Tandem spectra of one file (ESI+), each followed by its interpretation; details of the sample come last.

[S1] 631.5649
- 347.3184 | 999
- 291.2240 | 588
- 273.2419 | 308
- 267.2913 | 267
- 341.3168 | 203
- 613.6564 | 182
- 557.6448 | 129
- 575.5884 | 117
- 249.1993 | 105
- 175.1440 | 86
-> The ion is C41H75O4+. A better scan would help confirm this. Observed at 3244 s.

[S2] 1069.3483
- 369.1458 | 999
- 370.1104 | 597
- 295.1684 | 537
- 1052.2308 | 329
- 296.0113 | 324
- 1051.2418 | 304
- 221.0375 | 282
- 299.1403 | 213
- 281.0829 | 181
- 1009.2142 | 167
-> Likely siloxane background ion. A better scan would help confirm this. Observed at 4152 s.

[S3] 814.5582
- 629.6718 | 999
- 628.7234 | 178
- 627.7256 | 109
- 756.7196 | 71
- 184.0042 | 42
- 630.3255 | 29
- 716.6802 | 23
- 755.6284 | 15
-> Tentative composition C44H81NO10P+. Much of the strong signal is not assigned to this ion. Observed at 3119 s.

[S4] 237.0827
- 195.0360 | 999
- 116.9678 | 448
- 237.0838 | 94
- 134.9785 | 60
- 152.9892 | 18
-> Reads as calcium adduct ion (CaC8H21O3S+). Observed at 2527 s.

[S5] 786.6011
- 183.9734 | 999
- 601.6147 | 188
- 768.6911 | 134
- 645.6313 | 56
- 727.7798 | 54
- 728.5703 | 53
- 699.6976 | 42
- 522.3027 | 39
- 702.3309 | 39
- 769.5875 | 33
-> Tentative composition C44H85NO8P+. Much of the strong signal is not assigned to this ion. Observed at 2605 s.

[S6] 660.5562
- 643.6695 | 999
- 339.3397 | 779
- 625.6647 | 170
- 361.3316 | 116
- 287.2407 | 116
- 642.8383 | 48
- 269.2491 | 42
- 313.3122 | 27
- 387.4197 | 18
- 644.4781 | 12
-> Likely inorganic or metal-containing ion. Observed at 3600 s.

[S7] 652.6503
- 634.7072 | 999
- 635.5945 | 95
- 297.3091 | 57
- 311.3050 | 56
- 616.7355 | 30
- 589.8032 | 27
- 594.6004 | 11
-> Tentative composition C42H84NO3+. What was isolated is the M+2 isotope of that ion. Observed at 3962 s.

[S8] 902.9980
- 902.9982 | 999 <precursor>
- 590.6591 | 366 <C41H84N+>
- 884.9884 | 181 <C62H126N+ (loss of H2O)>
- 646.7225 | 171 <C45H92N+>
- 184.0733 | 96
- 352.3931 | 67 <C24H50N+>
- 885.9896 | 67
- 591.6654 | 56
- 594.6575 | 37
- 296.3304 | 34 <C20H42N+>
-> Tentative composition C62H128NO+. Observed at 4553 s.
Structure candidates for C62H127NO [M+H]+, most likely first: CCCCCCCCCCCCCCCCCCCCCC[N+]([O-])(CCCCCCCCCCCCCCCCCC)CCCCCCCCCCCCCCCCCCCCCC (in silico) (17%); none of these (83%)

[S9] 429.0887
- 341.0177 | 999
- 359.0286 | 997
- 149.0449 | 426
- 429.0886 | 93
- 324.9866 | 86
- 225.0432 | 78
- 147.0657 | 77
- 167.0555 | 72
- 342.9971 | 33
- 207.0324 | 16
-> Likely siloxane background ion. Observed at 3061 s.

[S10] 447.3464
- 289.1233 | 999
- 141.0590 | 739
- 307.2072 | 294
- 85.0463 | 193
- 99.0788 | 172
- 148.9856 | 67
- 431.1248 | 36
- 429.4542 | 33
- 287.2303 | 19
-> Tentative composition C28H47O4+. A better scan would help confirm this. Much of the strong signal is not assigned to this ion. Observed at 3756 s.

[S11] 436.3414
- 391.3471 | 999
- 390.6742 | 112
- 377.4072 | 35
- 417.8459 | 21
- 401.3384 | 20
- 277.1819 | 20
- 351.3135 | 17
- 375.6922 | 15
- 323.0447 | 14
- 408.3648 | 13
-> Tentative composition C26H46NO4+. A better scan would help confirm this. Observed at 2581 s.

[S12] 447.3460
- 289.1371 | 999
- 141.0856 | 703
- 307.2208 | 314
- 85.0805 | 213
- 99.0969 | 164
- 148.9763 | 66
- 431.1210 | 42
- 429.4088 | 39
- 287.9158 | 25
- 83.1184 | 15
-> Tentative composition C28H47O4+. Much of the strong signal is not assigned to this ion. Observed at 3546 s.

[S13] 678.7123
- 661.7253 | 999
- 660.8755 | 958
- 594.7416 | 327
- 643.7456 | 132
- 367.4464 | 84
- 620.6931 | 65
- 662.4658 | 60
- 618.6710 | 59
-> Likely inorganic or metal-containing ion. Observed at 4142 s.

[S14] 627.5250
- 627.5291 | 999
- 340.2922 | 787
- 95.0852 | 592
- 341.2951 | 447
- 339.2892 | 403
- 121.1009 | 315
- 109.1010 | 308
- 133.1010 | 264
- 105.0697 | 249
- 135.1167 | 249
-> Small ions: 135.1167 C10H15+, 133.1010 C10H13+, 121.1009 C9H13+, 109.1010 C8H13+, 105.0697 C8H9+, 95.0852 C7H11+. Observed at 2747 s.

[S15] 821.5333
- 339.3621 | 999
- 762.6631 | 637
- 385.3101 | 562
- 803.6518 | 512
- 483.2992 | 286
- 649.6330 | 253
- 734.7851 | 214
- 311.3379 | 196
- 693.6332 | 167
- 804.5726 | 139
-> Tentative composition C46H78O10P+. This ion alone may not settle the call. Observed at 2571 s.

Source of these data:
Species: Homo sapiens
Instrument: LTQ Orbitrap Velos
Sample metadata: time: 36 h; method: lipidomics LC-MS/MS, positive mode, HSS T3, LTQ Orbitrap Velos; material: primary lung fibroblasts; treatment: mock infection (no virus)
Dataset: Primary human fibroblasts lipidome response to an icMERS coronavirus
MassIVE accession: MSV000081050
